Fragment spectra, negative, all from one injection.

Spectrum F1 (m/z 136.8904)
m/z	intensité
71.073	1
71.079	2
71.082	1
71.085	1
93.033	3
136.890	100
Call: Reads as inorganic or metal-containing ion. This scan alone may not settle the call. The spectrum may be mixed. Eluted at 1.1 min. Energy setting: 21.5.

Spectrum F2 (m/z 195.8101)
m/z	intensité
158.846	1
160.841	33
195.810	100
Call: Reads as inorganic or metal-containing ion. This scan alone may not settle the call. Eluted at 1.2 min. Energy setting: 21.5.

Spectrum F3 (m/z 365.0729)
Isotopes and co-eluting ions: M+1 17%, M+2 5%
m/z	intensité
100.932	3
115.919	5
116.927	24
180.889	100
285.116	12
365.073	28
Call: Reads as inorganic or metal-containing ion. Eluted at 1.2 min. Energy setting: 21.5.

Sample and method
Source: Solanum lycopersicum
MS platform: Thermo Q Exactive Plus Orbitrap
Preparation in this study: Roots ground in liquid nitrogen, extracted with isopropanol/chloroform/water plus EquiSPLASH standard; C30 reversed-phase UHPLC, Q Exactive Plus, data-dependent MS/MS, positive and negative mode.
This injection: material: roots; extract: isopropanol/chloroform/methanol lipid extraction; method: C30 reversed phase, negative mode; treatment: control (no waterlogging); strain: Moneymaker
Data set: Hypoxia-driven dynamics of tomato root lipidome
